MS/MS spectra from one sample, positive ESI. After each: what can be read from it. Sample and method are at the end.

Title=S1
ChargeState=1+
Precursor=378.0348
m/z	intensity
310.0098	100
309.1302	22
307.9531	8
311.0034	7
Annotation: Reads as inorganic or metal-containing ion. This scan alone may not settle the call. (p = 0.78). Elutes at 2112 s. Collision energy 35.

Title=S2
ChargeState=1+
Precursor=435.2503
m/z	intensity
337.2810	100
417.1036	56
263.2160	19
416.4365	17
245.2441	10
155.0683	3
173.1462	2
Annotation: Best ion formula, uncertain: C21H40O7P+. This scan alone may not settle the call. Much of the strong signal is not assigned to this ion. Elutes at 2112 s. Collision energy 35.

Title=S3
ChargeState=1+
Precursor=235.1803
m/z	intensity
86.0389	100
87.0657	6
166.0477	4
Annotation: Best ion formula, uncertain: C14H23N2O+. Much of the strong signal is not assigned to this ion. Elutes at 2113 s. Collision energy 35.

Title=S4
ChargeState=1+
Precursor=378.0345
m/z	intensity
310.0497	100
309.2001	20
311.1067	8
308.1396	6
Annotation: Reads as inorganic or metal-containing ion. This scan alone may not settle the call. (p = 0.78). Elutes at 2114 s. Collision energy 35.

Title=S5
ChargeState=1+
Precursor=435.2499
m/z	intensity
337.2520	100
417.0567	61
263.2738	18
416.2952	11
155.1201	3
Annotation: Probably LPA 18:2, C21H39O7P, as [M+H]+. This scan alone may not settle the call. (p = 0.71). Elutes at 2114 s. Collision energy 35.
Annotated peaks: 263.2738 C19H35+; 337.2520 C17H38O4P+ loss of C4H2O3

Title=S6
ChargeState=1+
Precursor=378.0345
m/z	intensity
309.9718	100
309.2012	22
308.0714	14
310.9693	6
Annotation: Reads as inorganic or metal-containing ion. (p = 0.80). Elutes at 2115 s. Collision energy 35.

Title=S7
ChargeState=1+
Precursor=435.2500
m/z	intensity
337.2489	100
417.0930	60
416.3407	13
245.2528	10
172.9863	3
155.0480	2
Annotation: Tentatively the lipid LPA 18:2 (C21H39O7P, [M+H]+). This scan alone may not settle the call. (p = 0.66). Elutes at 2116 s. Collision energy 35.
Annotated peaks: 337.2489 C17H38O4P+ loss of C4H2O3

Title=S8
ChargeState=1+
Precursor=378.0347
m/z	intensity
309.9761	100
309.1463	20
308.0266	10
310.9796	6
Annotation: Reads as inorganic or metal-containing ion. This scan alone may not settle the call. (p = 0.78). Elutes at 2118 s. Collision energy 35.

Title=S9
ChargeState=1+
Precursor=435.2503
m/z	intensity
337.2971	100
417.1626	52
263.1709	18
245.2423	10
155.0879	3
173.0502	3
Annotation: Best ion formula, uncertain: C21H40O7P+. This scan alone may not settle the call. Much of the strong signal is not assigned to this ion. Elutes at 2118 s. Collision energy 35.

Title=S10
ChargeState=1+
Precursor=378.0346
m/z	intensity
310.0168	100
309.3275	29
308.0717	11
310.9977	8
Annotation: Reads as inorganic or metal-containing ion. This scan alone may not settle the call. (p = 0.78). Elutes at 2120 s. Collision energy 35.

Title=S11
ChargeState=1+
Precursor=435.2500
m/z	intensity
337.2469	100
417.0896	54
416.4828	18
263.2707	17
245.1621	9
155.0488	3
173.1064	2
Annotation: Tentatively the lipid LPA 18:2 (C21H39O7P, [M+H]+). This scan alone may not settle the call. (p = 0.66). Elutes at 2120 s. Collision energy 35.
Annotated peaks: 337.2469 C17H38O4P+ loss of C4H2O3

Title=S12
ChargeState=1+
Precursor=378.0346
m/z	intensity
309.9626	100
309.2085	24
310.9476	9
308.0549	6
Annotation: Reads as inorganic or metal-containing ion. This scan alone may not settle the call. (p = 0.78). Elutes at 2121 s. Collision energy 35.

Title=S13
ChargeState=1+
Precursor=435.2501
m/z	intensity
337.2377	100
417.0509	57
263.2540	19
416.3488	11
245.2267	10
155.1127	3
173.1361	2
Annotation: Probably LPA 18:2, C21H39O7P, as [M+H]+. This scan alone may not settle the call. (p = 0.71). Elutes at 2122 s. Collision energy 35.
Annotated peaks: 245.2267 C18H29+; 337.2377 C20H33O4+ loss of CH7O3P

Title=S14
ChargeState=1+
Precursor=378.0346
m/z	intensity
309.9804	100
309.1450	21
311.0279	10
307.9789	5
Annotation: Reads as inorganic or metal-containing ion. This scan alone may not settle the call. (p = 0.78). Elutes at 2123 s. Collision energy 35.

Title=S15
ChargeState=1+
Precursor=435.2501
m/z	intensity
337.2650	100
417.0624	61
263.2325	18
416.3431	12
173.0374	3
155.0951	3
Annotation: Best ion formula, uncertain: C21H40O7P+. This scan alone may not settle the call. Much of the strong signal is not assigned to this ion. Elutes at 2124 s. Collision energy 35.

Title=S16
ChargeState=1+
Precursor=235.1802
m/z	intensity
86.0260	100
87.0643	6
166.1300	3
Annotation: Best ion formula, uncertain: C14H23N2O+. Much of the strong signal is not assigned to this ion. Elutes at 2124 s. Collision energy 35.

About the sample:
Listed for the study as a whole: Jatropha curcas, blank sample
Instrument: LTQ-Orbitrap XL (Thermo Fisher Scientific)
Sample: isolate: KDRI2022_SE15_JC0002; tissue: fruit; dev stage: stage 2; organism: Jatropha curcas
Study: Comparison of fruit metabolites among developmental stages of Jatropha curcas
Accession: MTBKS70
